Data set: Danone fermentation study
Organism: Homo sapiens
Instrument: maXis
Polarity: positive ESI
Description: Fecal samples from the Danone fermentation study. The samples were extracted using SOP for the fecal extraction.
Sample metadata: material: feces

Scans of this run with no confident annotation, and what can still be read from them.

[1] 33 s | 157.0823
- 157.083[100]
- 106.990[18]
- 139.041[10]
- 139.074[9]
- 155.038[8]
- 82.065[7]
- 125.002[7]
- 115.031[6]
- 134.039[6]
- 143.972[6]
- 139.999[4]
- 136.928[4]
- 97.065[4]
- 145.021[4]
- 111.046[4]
Low-mass fragments fit 82.065 C5H8N+.

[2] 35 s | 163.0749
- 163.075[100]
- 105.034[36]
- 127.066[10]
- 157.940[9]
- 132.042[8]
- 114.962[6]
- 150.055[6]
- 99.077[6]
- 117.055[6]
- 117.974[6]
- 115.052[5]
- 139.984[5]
Ion formula C10H11O2+; adduct and structure open. This scan alone may not settle the call.

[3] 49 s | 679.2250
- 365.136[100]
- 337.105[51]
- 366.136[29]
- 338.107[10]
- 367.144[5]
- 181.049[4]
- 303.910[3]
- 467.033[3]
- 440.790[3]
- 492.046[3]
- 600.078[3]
Ranked ion formulas (unconfirmed): C36H36N2NaO10+ 0.17.

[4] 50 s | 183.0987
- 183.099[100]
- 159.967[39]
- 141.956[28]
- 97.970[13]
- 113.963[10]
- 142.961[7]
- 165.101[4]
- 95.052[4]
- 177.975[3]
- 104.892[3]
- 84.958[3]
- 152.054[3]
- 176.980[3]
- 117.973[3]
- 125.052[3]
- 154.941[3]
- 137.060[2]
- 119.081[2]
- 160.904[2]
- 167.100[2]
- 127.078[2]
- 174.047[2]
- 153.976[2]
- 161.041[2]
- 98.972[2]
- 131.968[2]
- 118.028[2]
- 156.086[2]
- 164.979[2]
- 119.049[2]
Likely inorganic or metal-containing ion. (p = 0.80)

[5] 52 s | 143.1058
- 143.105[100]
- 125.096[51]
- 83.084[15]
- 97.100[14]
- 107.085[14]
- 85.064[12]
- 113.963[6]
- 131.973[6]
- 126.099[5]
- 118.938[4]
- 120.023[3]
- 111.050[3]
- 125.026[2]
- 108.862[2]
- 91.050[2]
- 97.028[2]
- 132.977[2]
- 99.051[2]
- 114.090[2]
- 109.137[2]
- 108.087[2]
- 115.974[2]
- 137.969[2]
Losses from the precursor: H2O to 125.096, CH2O2 to 97.100, C2H4O2 to 83.084. Low-mass fragments fit 125.096 C8H13O+, 97.100 C7H13+.

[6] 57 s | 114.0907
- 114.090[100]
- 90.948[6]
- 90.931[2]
Likely inorganic or metal-containing ion. This scan alone may not settle the call. (p = 0.78)

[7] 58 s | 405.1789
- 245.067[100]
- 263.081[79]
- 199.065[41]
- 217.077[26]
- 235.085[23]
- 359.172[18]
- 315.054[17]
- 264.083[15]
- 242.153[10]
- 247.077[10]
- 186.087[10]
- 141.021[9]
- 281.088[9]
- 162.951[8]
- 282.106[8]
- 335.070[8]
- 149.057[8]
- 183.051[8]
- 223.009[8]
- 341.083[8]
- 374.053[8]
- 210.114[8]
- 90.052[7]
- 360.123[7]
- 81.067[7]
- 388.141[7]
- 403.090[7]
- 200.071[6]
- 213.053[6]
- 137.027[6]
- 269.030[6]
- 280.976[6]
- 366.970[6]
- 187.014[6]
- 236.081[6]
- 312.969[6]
Ion formula probably C24H25N2O4+. This scan alone may not settle the call.

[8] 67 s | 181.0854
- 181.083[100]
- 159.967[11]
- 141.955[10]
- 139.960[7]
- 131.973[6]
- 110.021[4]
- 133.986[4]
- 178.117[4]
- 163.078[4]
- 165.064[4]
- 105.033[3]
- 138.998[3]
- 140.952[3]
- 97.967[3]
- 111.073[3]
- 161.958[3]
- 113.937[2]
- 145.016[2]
Ion formula probably C10H13O3+. This scan alone may not settle the call.

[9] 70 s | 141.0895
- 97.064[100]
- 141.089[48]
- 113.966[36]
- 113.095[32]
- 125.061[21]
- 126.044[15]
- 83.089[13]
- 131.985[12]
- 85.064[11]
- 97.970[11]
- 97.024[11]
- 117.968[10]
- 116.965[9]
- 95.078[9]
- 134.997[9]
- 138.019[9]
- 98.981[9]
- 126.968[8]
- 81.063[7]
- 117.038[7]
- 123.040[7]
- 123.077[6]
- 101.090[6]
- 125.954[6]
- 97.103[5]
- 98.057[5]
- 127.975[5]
Low-mass fragments fit 113.095 C7H13O+, 85.064 C5H9O+.

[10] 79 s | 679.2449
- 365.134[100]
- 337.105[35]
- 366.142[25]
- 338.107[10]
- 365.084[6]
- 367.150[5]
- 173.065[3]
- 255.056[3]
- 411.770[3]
Ion formula probably C35H35N8O5S+. This scan alone may not settle the call. (p = 0.73).
Candidates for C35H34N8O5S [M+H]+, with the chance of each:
  [C-]#[N+]C(=Cc1cc2c(s1)-c1ccc(N(C)CCOC(=O)NCc3ccc(COc4nc(N)nc5nc[nH]c45)cc3)cc1C2(C)C)C(=O)OC (19%)
  COC(=O)C(C#N)=Cc1cc2c(s1)-c1ccc(N(C)CCOC(=O)NCc3ccc(COc4nc(N)nc5nc[nH]c45)cc3)cc1C2(C)C (11%)
  not listed (70%)

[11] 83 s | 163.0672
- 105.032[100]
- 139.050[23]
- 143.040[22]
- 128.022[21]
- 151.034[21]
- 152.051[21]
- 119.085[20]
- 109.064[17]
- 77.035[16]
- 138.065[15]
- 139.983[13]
Not annotated.

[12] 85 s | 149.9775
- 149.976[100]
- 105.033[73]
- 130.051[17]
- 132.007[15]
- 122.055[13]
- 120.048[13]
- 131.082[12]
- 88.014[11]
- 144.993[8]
Ion formula probably C4H5ClNOS+.

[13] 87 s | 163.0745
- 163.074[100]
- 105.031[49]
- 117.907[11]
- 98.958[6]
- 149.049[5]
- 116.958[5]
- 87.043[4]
Ion formula probably C10H11O2+. This scan alone may not settle the call.

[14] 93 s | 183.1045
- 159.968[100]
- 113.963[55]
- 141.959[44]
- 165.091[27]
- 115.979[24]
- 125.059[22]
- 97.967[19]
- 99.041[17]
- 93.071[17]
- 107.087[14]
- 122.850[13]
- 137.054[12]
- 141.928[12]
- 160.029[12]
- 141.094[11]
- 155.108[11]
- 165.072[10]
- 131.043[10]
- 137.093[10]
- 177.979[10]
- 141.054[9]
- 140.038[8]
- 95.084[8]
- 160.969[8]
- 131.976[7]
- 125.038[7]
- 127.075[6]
Losses from the precursor: CO to 155.108, C2H2O to 141.094.

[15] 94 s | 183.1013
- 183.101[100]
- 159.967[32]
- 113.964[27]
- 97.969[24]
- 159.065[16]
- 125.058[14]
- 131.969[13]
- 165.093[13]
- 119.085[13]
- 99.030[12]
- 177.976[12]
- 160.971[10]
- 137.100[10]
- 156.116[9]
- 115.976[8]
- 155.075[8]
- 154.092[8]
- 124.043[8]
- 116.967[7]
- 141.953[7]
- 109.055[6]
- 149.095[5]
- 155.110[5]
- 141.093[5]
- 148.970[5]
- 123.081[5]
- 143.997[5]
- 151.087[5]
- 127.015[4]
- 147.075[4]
Ion formula probably C10H15O3+.

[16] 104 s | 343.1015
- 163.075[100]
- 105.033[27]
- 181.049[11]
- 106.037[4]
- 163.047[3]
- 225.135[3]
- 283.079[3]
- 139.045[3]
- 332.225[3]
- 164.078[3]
Ion formula probably C15H19O9+. This ion alone may not settle the call. (p = 0.60)
